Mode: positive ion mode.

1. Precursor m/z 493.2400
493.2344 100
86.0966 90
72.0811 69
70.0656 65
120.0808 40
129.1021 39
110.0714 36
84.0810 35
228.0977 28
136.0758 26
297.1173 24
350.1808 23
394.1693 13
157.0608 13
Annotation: By mass alone: 157.0608 C6H9N2O3+, 136.0758 C8H10NO+, 120.0808 C8H10N+, 110.0714 C5H8N3+, 86.0966 C5H12N+, 84.0810 C5H10N+, 72.0811 C4H10N+, 70.0656 C4H8N+. Often a marker: 136.0758 (tyrosine immonium), 120.0808 (phenylalanine immonium), 110.0714 (histidine immonium); isomers are possible. No formula scored well. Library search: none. RT 1.0 min.

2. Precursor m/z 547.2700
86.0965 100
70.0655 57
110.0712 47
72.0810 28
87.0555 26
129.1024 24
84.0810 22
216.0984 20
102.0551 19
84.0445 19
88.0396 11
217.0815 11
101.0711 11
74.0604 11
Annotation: By mass alone: 110.0712 C5H8N3+, 102.0551 C4H8NO2+, 101.0711 C4H9N2O+, 88.0396 C3H6NO2+, 87.0555 C3H7N2O+, 86.0965 C5H12N+, 84.0810 C5H10N+, 84.0445 C4H6NO+, 74.0604 C3H8NO+, 72.0810 C4H10N+, 70.0655 C4H8N+. Often a marker: 110.0712 (histidine immonium), 86.0965 (leucine or isoleucine immonium), 84.0810 (lysine or pipecolate immonium); isomers are possible. Ranked ion formulas (unconfirmed): C26H39N6O5S+ (100% of fragment height). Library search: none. RT 1.0 min.

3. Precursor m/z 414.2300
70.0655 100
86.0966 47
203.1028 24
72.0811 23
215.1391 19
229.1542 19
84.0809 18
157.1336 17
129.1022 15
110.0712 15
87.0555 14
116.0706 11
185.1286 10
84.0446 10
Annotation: By mass alone: 157.1336 C8H17N2O+, 116.0706 C5H10NO2+, 110.0712 C5H8N3+, 87.0555 C3H7N2O+, 86.0966 C5H12N+, 84.0809 C5H10N+, 84.0446 C4H6NO+, 72.0811 C4H10N+, 70.0655 C4H8N+. Often a marker: 86.0966 (leucine or isoleucine immonium), 84.0809 (lysine or pipecolate immonium), 70.0655 (proline immonium); isomers are possible. No formula scored well. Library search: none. RT 1.1 min.

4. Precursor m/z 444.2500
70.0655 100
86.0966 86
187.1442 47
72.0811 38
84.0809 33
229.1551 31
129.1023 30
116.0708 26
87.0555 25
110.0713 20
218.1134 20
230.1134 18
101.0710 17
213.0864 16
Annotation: By mass alone: 116.0708 C5H10NO2+, 110.0713 C5H8N3+, 101.0710 C4H9N2O+, 87.0555 C3H7N2O+, 86.0966 C5H12N+, 84.0809 C5H10N+, 72.0811 C4H10N+, 70.0655 C4H8N+. Often a marker: 110.0713 (histidine immonium), 86.0966 (leucine or isoleucine immonium), 84.0809 (lysine or pipecolate immonium); isomers are possible. Ranked ion formulas (unconfirmed): C24H34N3O5+ (100% of fragment height). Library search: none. RT 1.0 min.

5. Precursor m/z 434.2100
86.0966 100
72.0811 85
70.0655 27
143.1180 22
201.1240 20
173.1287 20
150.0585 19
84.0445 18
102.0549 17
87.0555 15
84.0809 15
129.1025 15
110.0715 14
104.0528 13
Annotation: Ranked ion formulas (unconfirmed): C22H32N3O4S+ (100% of fragment height). Top candidate: [M+H]+ of C22H31N3O4S. Under C22H32N3O4S+: assigned ions: 201.1240 C9H17N2O3+, 173.1287 C8H17N2O2+, 150.0585 C5H12NO2S+, 143.1180 C7H15N2O+, 110.0715 C5H8N3+, 104.0528 C4H10NS+, 102.0549 C4H8NO2+, 87.0555 C3H7N2O+, 86.0966 C5H12N+, 84.0809 C5H10N+, 84.0445 C4H6NO+, 72.0811 C4H10N+, 70.0655 C4H8N+. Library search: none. RT 1.1 min.

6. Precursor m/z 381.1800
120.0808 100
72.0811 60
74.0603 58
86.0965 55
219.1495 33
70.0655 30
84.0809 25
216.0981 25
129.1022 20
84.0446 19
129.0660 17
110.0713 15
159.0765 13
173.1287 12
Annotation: By mass alone: 173.1287 C8H17N2O2+, 159.0765 C6H11N2O3+, 129.0660 C5H9N2O2+, 120.0808 C8H10N+, 110.0713 C5H8N3+, 86.0965 C5H12N+, 84.0809 C5H10N+, 84.0446 C4H6NO+, 74.0603 C3H8NO+, 72.0811 C4H10N+, 70.0655 C4H8N+. Often a marker: 120.0808 (phenylalanine immonium), 86.0965 (leucine or isoleucine immonium), 84.0809 (lysine or pipecolate immonium); isomers are possible. Ranked ion formulas (unconfirmed): C14H29N4O6S+ (100% of fragment height). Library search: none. RT 1.1 min.

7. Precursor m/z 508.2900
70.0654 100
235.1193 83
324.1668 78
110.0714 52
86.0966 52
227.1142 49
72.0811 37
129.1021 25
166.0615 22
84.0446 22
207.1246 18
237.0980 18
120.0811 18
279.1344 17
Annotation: Ion C23H43KN5O5+, likely [M+K]+ of C23H43N5O5; structure open. Likely class: Polypeptides. Another ion of the same compound would help confirm this. RT 1.1 min.
Fragment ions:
  70.0654 C4H8N+
  72.0811 C4H10N+
  84.0446 C4H6NO+
  86.0966 C5H12N+
  110.0714 C5H8N3+
  120.0811 C8H10N+
  166.0615 C7H8N3O2+
  207.1246 C10H15N4O+
  227.1142 C9H15N4O3+
  235.1193 C11H15N4O2+
  237.0980 C10H13N4O3+
  279.1344 C14H19N2O4+
  324.1668 C14H22N5O4+ (loss of C9H21KO)

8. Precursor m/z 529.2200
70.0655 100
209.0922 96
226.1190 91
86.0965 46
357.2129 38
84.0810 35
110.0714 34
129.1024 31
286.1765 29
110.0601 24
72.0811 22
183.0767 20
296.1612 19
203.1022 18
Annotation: By mass alone: 110.0714 C5H8N3+, 110.0601 C6H8NO+, 86.0965 C5H12N+, 84.0810 C5H10N+, 72.0811 C4H10N+, 70.0655 C4H8N+. Often a marker: 110.0714 (histidine immonium), 86.0965 (leucine or isoleucine immonium), 84.0810 (lysine or pipecolate immonium); isomers are possible. No formula scored well. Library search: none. RT 1.0 min.

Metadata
Organism: Mus musculus
Mass spectrometer: Q Exactive
Material: jejunum
Method: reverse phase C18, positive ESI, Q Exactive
Extract: methanol-water (1:1)
Dataset: ABX 3D Mouse Plates 1-16
Keywords: 3DMouse
